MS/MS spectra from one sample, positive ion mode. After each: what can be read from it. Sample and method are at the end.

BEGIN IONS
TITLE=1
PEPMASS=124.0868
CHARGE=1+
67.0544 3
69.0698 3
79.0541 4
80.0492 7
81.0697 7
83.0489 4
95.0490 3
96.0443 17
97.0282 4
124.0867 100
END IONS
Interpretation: Ion C6H10N3+, likely [M+H]+ of C6H9N3; structure open. RT 8.9 min.

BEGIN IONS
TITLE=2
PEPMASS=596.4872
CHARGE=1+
81.0686 15
87.0427 14
102.0898 29
123.1166 42 C9H15+
302.2109 30 C19H28NO2+
339.3248 41 C22H43O2+
344.2213 18
396.3826 100 C25H50NO2+
578.4196 24
596.4901 49 precursor
END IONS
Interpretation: Tentative composition C35H66NO6+. This scan alone may not settle the call. RT 8.9 min.

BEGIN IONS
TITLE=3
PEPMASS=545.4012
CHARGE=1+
139.0751 4
177.0880 100
183.0648 4
185.0806 12 C9H13O4+
207.0985 56
223.0961 4
253.1403 12
283.1507 15
329.1923 8 C15H30NaO6+
437.3224 5
END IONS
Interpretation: Tentative composition C28H58NaO8+. Another ion of the same compound would help confirm this. RT 8.9 min.

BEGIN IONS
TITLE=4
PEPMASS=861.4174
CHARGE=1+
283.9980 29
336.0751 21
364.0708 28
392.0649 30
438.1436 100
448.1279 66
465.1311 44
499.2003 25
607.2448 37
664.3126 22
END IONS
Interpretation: No confident match or formula. RT 8.9 min.

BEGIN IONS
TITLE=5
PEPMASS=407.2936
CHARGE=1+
69.0699 51 C5H9+
83.0854 13 C6H11+
154.0496 55
189.0907 28 C12H13O2+
210.1122 42
243.1376 13 C16H19O2+
281.1530 30 C19H21O2+
282.1605 25 C19H22O2+•
283.1685 33 C19H23O2+
407.2933 100 precursor
END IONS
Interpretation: Ion C28H39O2+, likely [M+H]+ of C28H38O2; structure open. RT 9.0 min.

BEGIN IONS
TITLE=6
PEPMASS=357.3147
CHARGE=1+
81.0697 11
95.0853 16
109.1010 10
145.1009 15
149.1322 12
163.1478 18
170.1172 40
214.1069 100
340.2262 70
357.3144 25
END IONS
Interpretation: Ion C25H41O+, likely [M+H]+ of C25H40O; structure open. Much of the strong signal is not assigned to this ion. RT 9.0 min.

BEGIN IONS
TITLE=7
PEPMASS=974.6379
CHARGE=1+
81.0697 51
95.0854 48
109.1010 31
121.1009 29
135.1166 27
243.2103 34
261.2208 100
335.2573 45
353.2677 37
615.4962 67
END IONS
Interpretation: Low-mass fragments fit 135.1166 C10H15+, 121.1009 C9H13+, 109.1010 C8H13+, 95.0854 C7H11+, 81.0697 C6H9+. RT 9.0 min.

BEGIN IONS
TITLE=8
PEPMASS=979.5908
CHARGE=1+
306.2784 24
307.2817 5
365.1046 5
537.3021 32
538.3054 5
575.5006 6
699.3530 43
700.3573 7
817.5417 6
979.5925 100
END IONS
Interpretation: No confident match or formula. RT 9.0 min.

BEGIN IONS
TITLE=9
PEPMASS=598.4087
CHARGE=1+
67.0542 12 C5H7+
81.0697 29 C6H9+
93.0698 11 C7H9+
95.0854 26 C7H11+
107.0854 11 C8H11+
109.1010 16 C8H13+
121.1010 13 C9H13+
123.1165 13 C9H15+
135.1166 12 C10H15+
197.0805 100 C10H13O4+
END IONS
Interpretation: Ion C36H56NO6+, likely [M+NH4]+ of C36H52O6; structure open. RT 9.0 min.

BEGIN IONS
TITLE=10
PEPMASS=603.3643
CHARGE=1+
69.0699 1 C5H9+
81.0697 2 C6H9+
83.0853 1 C6H11+
95.0853 2 C7H11+
97.1010 1 C7H13+
121.1009 1 C9H13+
216.0994 1
257.0780 1 C13H14NaO4+
559.3727 1 C35H52NaO4+ (loss of CO2)
603.3622 100 precursor
END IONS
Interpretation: Ion C36H52NaO6+, likely [M+Na]+ of C36H52O6; structure open. RT 9.0 min.

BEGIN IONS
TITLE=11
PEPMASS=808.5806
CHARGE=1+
69.0698 8 C5H9+
81.0697 9 C6H9+
86.0962 44 C5H12N+
95.0853 9 C7H11+
146.9814 100 C2H5NaO4P+
603.5328 10
625.5138 29
626.5184 8
749.5051 24 C41H75NaO8P+ (loss of C3H9N)
808.5849 28 precursor
END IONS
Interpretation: Ion C44H84NNaO8P+, likely [M+Na]+ of C44H84NO8P; structure open. Likely class: Glycerophospholipids. RT 9.0 min.

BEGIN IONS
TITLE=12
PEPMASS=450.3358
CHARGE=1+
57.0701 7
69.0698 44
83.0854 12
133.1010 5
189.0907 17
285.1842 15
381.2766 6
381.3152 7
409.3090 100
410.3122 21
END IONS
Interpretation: Formula candidates: C30H44NO2+ (score 0.87, explains 93%). Under C30H44NO2+: assigned ions: 409.3090 C28H41O2+, 381.3152 C27H41O+, 381.2766 C26H37O2+, 285.1842 C19H25O2+, 189.0907 C12H13O2+, 133.1010 C10H13+, 83.0854 C6H11+, 69.0698 C5H9+, 57.0701 C4H9+. RT 9.1 min.

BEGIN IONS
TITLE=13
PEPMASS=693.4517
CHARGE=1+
57.0701 6 C4H9+
95.0853 6 C7H11+
125.0959 6 C8H13O+
211.0936 17 C9H16NaO4+
227.1273 8 C12H19O4+
282.2784 12
437.2137 12 C21H34NaO8+
505.3489 18 C28H50NaO6+
551.5025 11
693.4509 100 precursor
END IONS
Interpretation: Tentative composition C37H66NaO10+. RT 9.1 min.

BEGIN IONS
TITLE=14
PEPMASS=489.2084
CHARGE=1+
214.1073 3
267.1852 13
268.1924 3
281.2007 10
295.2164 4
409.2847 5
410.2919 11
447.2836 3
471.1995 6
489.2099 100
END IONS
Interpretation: Formula candidates: C26H38BrN2O2+ (score 0.09, explains 79%). RT 9.1 min.

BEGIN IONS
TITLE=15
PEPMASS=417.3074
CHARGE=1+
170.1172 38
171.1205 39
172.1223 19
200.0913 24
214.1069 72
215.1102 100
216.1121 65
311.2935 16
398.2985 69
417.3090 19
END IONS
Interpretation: Low-mass fragments fit 170.1172 C9H16NO2+. RT 9.1 min.

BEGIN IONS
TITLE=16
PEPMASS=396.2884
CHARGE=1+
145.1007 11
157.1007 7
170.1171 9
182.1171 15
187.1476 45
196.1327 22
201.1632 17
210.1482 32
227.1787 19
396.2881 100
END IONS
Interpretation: Formula candidates: C26H38NO2+ (score 0.83, explains 94%). Under C26H38NO2+: fragments: 227.1787 C17H23+, 210.1482 C12H20NO2+, 201.1632 C15H21+, 196.1327 C11H18NO2+, 187.1476 C14H19+, 182.1171 C10H16NO2+, 170.1171 C9H16NO2+, 157.1007 C12H13+, 145.1007 C11H13+. RT 9.1 min.

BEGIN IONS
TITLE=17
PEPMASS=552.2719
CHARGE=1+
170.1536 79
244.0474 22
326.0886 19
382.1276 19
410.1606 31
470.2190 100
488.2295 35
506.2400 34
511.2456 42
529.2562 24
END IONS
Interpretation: Low-mass fragments fit 170.1536 C10H20NO+. RT 9.1 min.

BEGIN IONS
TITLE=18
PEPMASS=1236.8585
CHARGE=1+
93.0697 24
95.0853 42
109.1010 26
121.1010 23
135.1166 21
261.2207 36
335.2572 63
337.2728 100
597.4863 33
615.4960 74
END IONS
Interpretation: Low-mass fragments fit 135.1166 C10H15+, 121.1010 C9H13+, 109.1010 C8H13+, 95.0853 C7H11+, 93.0697 C7H9+. RT 9.1 min.

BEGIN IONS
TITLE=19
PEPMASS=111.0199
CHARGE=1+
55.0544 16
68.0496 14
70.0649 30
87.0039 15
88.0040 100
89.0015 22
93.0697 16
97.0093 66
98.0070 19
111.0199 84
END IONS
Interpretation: Unknown. RT 9.1 min.

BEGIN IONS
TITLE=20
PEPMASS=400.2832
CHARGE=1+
156.1016 64 C8H14NO2+
168.1016 24 C9H14NO2+
170.1174 23 C9H16NO2+
182.1172 24 C10H16NO2+
187.1479 29 C14H19+
200.0914 98
201.1634 41 C15H21+
214.1070 28
382.2749 75 C25H36NO2+ (loss of H2O)
400.2854 100 precursor
END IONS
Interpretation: Ion C25H38NO3+, likely [M+H]+ of C25H37NO3; structure open. RT 9.1 min.
Possible structures for C25H37NO3 [M+H]+ (probability): CC=C(C)C1C(C)=CC2CCCC(C)C2C1C(=O)C1=C(O)C(C(C)C)N(C)C1=O 30%; CC=C(C)C1C(C)=CC2CCCC(C)C2C1C(O)=C1C(=O)NC(C(C)CC)C1=O (in silico) 4%; not listed 66%

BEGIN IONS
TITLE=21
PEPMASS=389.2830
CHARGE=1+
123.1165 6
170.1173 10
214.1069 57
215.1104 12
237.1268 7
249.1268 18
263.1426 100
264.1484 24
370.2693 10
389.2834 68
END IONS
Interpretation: Low-mass fragments fit 170.1173 C9H16NO2+, 123.1165 C9H15+. RT 9.1 min.

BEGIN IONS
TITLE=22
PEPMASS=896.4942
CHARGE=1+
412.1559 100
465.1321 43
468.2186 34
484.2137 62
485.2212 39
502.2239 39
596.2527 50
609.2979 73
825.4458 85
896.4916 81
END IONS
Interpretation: Unknown. RT 9.1 min.

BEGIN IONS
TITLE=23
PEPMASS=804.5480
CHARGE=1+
67.0542 11 C5H7+
81.0697 15 C6H9+
86.0962 49 C5H12N+
95.0853 12 C7H11+
146.9814 100 C2H5NaO4P+
599.5015 9
621.4831 38
622.4866 10
745.4756 25 C41H71NaO8P+ (loss of C3H9N)
804.5487 28 precursor
END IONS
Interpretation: Tentatively the lipid PC 36:4 (C44H80NO8P, [M+Na]+). RT 9.1 min.

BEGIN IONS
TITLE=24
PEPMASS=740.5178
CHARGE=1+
67.0542 7 C5H7+
69.0698 4 C5H9+
81.0697 10 C6H9+
83.0853 4 C6H11+
95.0853 9 C7H11+
109.1010 5 C8H13+
306.2783 100 C20H36NO+
307.2817 11
337.2727 31 C21H37O3+
599.5018 12 C39H67O4+
END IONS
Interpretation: Ion C41H75NO8P+, likely [M+H]+ of C41H74NO8P; structure open. Likely class: Glycerophospholipids. RT 9.1 min.
Possible structures for C41H74NO8P [M+H]+ (probability): LNAPE 18:2/N-18:2, CCCCCC=CCC=CCCCCCCCC(=O)NCCOP(=O)(O)OCC(O)COC(=O)CCCCCCCC=CCC=CCCCCC 30%; not listed 70%

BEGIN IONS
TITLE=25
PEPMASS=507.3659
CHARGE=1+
57.0701 2 C4H9+
71.0855 1 C5H11+
109.1011 2 C8H13+
195.0988 13 C9H16NaO3+
214.1071 2
251.1263 13
311.2930 2 C20H39O2+
312.2980 2
313.2728 3 C19H37O3+
507.3647 100 precursor
END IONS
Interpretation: Composition C28H52NaO6+; not identified further. RT 9.1 min.

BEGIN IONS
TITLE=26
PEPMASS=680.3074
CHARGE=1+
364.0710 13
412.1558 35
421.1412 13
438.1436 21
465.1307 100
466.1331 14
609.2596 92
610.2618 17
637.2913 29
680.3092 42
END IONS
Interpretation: Unassigned. RT 9.1 min.

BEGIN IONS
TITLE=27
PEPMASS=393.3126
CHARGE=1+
57.0701 10 C4H9+
69.0698 33 C5H9+
83.0854 11 C6H11+
143.0852 17 C11H11+
149.0230 8
170.1172 13
182.1172 100
213.1634 31 C16H21+
225.1633 22 C17H21+
393.3138 29 precursor
END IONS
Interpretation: Tentative composition C28H41O+. This scan alone may not settle the call. RT 9.2 min.

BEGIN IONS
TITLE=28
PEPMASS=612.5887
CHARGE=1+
57.0701 12 C4H9+
60.0445 100 C2H6NO+
95.0854 13 C7H11+
264.2679 43 C18H34N+
282.2784 54 C18H36NO+
300.2890 40 C18H38NO2+
312.3254 17 C20H42NO+
318.2993 15 C18H40NO3+
594.5805 71 C38H76NO3+ (loss of H2O)
595.5834 18
END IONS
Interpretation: Tentatively the lipid Cer 38:0;O3 (C38H77NO4, [M+H]+). RT 9.2 min.

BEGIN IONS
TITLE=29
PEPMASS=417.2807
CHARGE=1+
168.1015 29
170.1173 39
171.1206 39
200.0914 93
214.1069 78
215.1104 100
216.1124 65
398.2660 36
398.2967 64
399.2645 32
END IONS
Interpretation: Tentative composition C25H38NO4+. The selected precursor is its M+1 isotope peak. RT 9.2 min.

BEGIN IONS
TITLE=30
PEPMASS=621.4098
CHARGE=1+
299.1973 81 C18H28NaO2+
300.2004 8
325.1765 2
340.2233 5
343.1870 100 C19H28NaO4+
344.1904 11
621.4101 5 precursor
END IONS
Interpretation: Tentative composition C37H58NaO6+. Another ion of the same compound would help confirm this. RT 9.2 min.

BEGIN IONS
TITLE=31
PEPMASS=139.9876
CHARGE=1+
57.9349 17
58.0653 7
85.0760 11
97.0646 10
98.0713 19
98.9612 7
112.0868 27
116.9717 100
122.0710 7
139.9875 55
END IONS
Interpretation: Not annotated. RT 9.2 min.

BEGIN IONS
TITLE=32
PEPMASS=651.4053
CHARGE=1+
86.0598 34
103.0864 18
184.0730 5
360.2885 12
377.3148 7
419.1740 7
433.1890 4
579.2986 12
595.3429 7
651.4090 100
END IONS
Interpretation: Precursor loses C4H8 to 595.3429. Low-mass fragments fit 103.0864 C4H11N2O+, 86.0598 C4H8NO+. RT 9.2 min.

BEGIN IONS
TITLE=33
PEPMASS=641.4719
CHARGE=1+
216.1378 19 C14H18NO+
234.1483 28 C14H20NO2+
235.1320 14 C14H19O3+
244.1327 10 C15H18NO2+
253.1428 9 C14H21O4+
262.1430 19 C15H20NO3+
280.1536 100 C15H22NO4+
298.1640 57 C15H24NO5+
340.1745 9 C17H26NO6+
410.2885 9 C23H40NO5+
END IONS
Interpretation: Tentative composition C35H65N2O8+. RT 9.2 min.

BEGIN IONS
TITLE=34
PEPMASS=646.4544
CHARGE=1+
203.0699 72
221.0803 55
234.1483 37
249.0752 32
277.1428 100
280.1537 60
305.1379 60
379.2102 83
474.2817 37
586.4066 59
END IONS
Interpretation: Not annotated. RT 9.2 min.

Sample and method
Organism or sample type: Alternaria
Acquired on: Q Exactive
Sample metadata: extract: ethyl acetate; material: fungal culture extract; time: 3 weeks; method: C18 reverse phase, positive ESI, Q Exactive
Project: Chemical and Genetic Fungal Diversity
